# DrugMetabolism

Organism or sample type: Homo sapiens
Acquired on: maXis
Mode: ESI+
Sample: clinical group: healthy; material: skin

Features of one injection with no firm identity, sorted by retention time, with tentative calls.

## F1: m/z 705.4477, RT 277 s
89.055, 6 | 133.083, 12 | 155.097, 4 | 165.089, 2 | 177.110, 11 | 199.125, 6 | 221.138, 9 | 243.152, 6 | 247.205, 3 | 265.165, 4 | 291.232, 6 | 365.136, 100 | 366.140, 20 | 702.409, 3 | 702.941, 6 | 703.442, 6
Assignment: Tentative composition C36H65O13+. (p = 0.54).
Fragment ions: 177.110 C8H17O4+; 221.138 C10H21O5+; 265.165 C12H25O6+; 291.232 C19H31O2+; 365.136 C22H21O5+
Possible structures for C36H64O13 [M+H]+ (probability): CC(C)(C)CC(C)(C)c1ccc(OCCOCCOCCOCCOCCOCCOCCOCCOCCOCCOCC(=O)O)cc1, p=0.10; CCCCCCCCCc1ccc(OCCOCCOCCOCCOCCOCCOCCOCCOCCOCCOC(=O)O)cc1 (in silico), p=0.08; other, p=0.82

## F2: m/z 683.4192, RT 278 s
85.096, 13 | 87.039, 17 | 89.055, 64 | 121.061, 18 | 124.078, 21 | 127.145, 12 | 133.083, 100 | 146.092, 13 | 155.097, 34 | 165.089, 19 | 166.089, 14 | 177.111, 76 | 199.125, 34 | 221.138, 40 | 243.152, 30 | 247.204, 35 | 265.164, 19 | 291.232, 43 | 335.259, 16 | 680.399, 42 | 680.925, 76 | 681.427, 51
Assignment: Tentative composition C36H55N6O7+. This spectrum alone may not be enough to confirm it.

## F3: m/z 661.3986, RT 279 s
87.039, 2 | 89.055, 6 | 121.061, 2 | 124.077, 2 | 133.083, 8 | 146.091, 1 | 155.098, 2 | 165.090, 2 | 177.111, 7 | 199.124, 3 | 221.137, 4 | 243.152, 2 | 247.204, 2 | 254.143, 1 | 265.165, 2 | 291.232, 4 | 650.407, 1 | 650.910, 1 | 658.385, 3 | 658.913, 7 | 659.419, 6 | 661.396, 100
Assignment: Tentative composition C30H61O15+.

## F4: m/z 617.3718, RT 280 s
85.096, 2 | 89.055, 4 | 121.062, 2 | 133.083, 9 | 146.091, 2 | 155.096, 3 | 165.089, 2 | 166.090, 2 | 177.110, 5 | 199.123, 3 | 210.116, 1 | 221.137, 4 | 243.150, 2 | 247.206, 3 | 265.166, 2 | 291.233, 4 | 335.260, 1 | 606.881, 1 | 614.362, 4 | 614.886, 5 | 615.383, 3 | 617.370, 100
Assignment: Tentative composition C28H57O14+. A better scan would help confirm this.

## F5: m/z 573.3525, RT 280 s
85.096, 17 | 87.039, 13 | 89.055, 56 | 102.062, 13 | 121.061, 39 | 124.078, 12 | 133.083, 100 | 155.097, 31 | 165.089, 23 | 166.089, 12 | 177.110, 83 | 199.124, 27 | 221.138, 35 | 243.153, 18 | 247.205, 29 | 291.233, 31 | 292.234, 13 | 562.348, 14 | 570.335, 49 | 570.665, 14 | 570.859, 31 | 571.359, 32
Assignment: Unknown.

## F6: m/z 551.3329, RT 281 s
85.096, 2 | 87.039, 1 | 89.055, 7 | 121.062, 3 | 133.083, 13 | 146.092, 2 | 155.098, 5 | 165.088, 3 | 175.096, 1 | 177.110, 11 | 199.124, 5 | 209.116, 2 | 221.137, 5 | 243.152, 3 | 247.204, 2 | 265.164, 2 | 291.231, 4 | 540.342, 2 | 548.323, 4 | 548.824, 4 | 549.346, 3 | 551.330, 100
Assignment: Unknown.

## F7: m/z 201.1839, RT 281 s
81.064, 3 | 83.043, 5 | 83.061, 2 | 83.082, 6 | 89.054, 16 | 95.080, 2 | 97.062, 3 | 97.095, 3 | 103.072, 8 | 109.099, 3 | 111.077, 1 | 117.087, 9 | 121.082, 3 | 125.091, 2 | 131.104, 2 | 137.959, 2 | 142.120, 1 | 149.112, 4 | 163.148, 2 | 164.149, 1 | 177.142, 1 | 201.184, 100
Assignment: Tentative composition C12H25O2+.

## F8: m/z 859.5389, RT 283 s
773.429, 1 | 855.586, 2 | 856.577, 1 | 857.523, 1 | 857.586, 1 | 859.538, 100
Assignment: Tentative composition C43H80NaO15+. A better scan would help confirm this.

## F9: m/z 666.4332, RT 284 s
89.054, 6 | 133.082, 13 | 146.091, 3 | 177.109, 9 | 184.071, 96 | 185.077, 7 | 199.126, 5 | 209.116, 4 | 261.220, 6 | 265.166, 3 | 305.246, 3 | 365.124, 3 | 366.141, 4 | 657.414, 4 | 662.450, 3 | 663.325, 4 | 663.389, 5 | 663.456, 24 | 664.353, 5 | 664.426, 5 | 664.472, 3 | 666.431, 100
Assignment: C33H65NO10P+; most likely C33H64NO10P as [M+H]+. No structure assigned. Likely class: Glycerophospholipids. A better scan would help confirm this. (p = 0.86).
Fragment ions: 184.071 C5H15NO4P+; 261.220 C18H29O+; 666.431 C33H65NO10P+ precursor

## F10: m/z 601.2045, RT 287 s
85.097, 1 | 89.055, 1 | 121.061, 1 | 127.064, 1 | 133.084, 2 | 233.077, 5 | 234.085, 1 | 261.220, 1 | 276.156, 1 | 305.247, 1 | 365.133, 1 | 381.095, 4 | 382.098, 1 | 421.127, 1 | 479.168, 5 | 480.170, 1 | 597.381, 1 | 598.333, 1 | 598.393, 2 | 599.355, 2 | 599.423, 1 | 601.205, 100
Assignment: Tentative composition C25H38NaO15+. This spectrum alone may not be enough to confirm it. (p = 0.64).
Fragment ions: 121.061 C6H10NaO+; 133.084 C6H13O3+; 233.077 C11H14NaO4+; 305.247 C20H33O2+; 365.133 C22H21O5+; 381.095 C12H22NaO12+; 479.168 C18H32NaO13+; 601.205 C25H38NaO15+ precursor

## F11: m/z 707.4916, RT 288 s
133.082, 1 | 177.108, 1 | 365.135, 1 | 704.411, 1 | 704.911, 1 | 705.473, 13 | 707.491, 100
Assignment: Tentative composition C35H72NaO12+. Another ion of the same compound would help confirm this.

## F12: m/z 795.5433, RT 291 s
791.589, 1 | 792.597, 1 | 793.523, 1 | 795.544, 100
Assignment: Tentative composition C39H80NaO14+. Another ion of the same compound would help confirm this.

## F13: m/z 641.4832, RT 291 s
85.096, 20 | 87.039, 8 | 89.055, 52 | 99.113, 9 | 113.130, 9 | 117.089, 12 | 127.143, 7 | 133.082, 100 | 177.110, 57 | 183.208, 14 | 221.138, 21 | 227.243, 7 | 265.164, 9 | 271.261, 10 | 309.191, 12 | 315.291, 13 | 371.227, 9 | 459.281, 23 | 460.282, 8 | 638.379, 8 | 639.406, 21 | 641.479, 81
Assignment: Ion formula C33H69O11+; adduct and structure open.

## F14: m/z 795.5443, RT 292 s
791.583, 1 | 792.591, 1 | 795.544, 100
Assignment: Tentative composition C39H80NaO14+. Another ion of the same compound would help confirm this.

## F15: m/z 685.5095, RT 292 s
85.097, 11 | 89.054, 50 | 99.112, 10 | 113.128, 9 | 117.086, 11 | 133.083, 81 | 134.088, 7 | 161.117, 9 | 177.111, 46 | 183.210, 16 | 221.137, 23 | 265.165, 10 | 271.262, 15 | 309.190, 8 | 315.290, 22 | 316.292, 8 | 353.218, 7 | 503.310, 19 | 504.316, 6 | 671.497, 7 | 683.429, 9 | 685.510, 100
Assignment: Ion formula C35H73O12+; adduct and structure open.
